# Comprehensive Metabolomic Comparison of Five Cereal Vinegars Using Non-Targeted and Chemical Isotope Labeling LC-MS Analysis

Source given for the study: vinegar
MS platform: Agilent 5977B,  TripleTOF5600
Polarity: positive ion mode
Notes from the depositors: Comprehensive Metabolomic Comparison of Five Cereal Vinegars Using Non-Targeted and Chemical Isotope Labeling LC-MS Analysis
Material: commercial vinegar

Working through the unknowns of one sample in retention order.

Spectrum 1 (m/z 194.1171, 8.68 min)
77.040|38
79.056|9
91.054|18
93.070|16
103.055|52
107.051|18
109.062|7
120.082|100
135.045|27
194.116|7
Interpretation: Tentatively Ethyl L-phenylalanate, CCOC(=O)C(N)Cc1ccccc1 (C11H15NO2, [M+H]+).
Chance of each structure for C11H15NO2 [M+H]+: 0.60 Ethyl L-phenylalanate, CCOC(=O)C(N)Cc1ccccc1; 0.40 none of these
Annotated peaks: 77.040 = C6H5+; 91.054 = C7H7+; 93.070 = C7H9+; 103.055 = C8H7+ loss of C3H9NO2; 120.082 = C8H10N+ loss of C3H6O2; 135.045 = C8H7O2+ loss of C3H9N; 194.116 = C11H16NO2+ precursor

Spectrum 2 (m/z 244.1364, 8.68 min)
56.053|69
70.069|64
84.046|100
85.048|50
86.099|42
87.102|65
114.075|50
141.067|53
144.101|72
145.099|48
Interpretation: Ion formula probably C11H19N2O4+. The selected precursor is its M+1 isotope peak.

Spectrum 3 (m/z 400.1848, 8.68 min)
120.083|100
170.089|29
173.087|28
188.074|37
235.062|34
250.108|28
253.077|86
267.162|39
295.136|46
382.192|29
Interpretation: Formula: undetermined. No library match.

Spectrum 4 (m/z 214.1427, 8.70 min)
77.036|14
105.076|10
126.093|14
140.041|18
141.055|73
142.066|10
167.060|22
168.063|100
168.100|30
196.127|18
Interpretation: Mass differences fit C2H6O to 168.100. Formula: undetermined. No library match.

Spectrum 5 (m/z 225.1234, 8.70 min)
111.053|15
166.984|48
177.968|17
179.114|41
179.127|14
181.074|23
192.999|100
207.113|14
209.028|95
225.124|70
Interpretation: Ion formula probably C11H17N2O3+. Much of the strong signal is not assigned to this ion.

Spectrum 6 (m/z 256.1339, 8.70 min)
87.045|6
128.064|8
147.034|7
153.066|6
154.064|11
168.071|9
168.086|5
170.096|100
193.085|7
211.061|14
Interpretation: Candidate ion formulas, none certain: C16H18NO2+ (45% of fragment height). If right, neutral C16H17NO2, [M+H]+. Assuming C16H18NO2+: fragments: 170.096 C12H12N+, 154.064 C11H8N+, 87.045 C4H7O2+. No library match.

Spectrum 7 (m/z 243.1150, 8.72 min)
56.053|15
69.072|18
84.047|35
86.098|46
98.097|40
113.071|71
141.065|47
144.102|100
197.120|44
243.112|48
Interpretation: By mass alone: 113.071 C5H9N2O+, 98.097 C6H12N+. Candidate ion formulas, none certain: C11H19N2O2S+ (53% of fragment height). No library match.

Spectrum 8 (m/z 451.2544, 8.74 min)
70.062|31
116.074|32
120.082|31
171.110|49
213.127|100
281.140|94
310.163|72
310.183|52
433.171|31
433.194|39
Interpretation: Ion formula probably C22H35N4O6+.
Chance of each structure for C22H34N4O6 [M+H]+: 0.10 Aspergillide G, CC(N)C(=O)NC(C(=O)NC(C(=O)NC(Cc1ccc(O)cc1)C(=O)O)C(C)C)C(C)C; 0.90 none of these
Annotated peaks: 120.082 = C8H10N+; 213.127 = C15H17O+; 281.140 = C15H21O5+
